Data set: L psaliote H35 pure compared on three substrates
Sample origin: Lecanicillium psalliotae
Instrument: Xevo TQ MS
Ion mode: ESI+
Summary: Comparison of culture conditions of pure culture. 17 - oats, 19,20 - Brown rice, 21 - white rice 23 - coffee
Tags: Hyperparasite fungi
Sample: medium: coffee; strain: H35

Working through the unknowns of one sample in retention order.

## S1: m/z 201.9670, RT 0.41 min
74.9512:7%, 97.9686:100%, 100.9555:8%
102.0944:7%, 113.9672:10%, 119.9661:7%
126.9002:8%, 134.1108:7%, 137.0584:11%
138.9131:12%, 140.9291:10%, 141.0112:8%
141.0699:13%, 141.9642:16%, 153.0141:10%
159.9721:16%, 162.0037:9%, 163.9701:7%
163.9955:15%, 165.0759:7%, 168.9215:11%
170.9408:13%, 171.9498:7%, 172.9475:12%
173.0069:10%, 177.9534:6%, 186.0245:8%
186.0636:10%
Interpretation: Likely inorganic or metal-containing ion. (p = 0.65)

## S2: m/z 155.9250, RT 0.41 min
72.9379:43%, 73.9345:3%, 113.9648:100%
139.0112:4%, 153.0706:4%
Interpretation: Likely inorganic or metal-containing ion. (p = 0.80)

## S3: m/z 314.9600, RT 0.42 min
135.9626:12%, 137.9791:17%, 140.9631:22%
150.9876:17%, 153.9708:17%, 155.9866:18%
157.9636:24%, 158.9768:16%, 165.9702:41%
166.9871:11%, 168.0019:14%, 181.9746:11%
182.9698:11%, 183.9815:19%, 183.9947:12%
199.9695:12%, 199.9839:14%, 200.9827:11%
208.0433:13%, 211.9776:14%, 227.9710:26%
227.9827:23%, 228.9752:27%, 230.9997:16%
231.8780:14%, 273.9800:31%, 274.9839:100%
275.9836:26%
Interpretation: Likely inorganic or metal-containing ion. (p = 0.65)

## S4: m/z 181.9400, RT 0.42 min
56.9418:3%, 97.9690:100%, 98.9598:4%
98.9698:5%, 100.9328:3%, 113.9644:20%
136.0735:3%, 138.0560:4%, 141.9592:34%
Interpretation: Likely inorganic or metal-containing ion. (p = 0.80)

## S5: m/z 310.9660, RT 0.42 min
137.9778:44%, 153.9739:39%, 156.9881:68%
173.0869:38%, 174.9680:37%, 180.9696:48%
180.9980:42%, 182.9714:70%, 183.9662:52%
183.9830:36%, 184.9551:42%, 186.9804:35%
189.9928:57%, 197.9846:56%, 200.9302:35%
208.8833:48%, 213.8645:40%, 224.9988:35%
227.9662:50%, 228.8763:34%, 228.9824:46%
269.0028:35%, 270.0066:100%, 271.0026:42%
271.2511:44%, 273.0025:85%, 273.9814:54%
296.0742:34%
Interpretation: Likely inorganic or metal-containing ion. (p = 0.65)

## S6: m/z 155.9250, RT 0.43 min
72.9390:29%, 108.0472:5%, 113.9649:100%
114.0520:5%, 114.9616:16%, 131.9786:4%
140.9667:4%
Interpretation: Likely inorganic or metal-containing ion. (p = 0.80)

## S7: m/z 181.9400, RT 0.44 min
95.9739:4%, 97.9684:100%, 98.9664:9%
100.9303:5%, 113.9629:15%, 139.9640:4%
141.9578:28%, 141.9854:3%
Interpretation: Likely inorganic or metal-containing ion. (p = 0.80)

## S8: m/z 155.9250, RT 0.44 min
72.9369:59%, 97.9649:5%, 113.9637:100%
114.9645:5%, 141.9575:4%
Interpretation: Likely inorganic or metal-containing ion. (p = 0.80)

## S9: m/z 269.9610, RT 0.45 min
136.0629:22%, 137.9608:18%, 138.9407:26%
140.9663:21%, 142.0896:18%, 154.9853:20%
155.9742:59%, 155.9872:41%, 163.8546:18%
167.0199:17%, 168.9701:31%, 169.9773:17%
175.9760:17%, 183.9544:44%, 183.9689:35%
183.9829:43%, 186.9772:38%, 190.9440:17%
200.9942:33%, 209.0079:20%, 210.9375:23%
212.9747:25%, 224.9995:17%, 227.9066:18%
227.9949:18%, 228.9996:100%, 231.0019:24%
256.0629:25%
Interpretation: Likely inorganic or metal-containing ion. (p = 0.65)

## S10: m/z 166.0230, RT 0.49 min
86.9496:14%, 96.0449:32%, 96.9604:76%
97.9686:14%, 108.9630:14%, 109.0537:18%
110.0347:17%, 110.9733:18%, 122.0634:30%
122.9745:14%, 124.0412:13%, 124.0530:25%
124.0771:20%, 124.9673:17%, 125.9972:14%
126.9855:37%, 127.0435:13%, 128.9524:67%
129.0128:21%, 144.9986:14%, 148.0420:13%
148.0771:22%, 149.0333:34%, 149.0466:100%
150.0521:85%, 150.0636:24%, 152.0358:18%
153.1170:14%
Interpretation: Small ions: 110.0347 C4H4N3O+.

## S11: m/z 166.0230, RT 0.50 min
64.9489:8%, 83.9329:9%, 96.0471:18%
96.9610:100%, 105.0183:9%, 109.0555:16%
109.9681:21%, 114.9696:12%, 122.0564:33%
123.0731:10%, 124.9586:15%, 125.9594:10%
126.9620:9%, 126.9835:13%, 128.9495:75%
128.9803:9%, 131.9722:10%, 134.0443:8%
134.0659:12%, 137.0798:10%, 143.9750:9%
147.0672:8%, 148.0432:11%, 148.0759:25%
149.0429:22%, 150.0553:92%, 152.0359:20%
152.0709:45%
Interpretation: Small ions: 105.0183 C3H5O4+.

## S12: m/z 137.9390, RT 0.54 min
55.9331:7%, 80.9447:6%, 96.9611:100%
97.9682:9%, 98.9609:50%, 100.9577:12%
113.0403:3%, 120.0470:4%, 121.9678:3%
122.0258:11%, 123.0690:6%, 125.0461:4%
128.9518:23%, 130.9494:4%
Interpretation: Likely inorganic or metal-containing ion. (p = 0.80)

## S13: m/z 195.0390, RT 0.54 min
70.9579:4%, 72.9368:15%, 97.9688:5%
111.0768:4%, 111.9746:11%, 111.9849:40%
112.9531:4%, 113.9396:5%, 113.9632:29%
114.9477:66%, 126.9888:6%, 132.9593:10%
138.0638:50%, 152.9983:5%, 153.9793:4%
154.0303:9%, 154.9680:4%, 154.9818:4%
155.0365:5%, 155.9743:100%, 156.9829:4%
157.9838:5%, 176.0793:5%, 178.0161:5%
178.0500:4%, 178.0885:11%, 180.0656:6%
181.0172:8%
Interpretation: Likely inorganic or metal-containing ion. (p = 0.80)

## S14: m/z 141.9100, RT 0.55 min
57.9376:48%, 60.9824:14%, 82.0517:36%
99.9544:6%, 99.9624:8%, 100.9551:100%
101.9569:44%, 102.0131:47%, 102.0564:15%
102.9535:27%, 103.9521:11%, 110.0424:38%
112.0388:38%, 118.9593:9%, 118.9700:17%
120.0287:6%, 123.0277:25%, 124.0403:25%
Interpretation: No confident match or formula.

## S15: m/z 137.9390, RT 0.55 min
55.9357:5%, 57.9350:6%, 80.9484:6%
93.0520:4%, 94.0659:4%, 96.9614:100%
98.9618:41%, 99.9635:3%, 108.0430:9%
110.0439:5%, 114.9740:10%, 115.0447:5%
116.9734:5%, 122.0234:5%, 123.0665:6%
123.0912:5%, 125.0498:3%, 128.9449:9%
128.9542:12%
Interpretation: Likely inorganic or metal-containing ion. (p = 0.80)
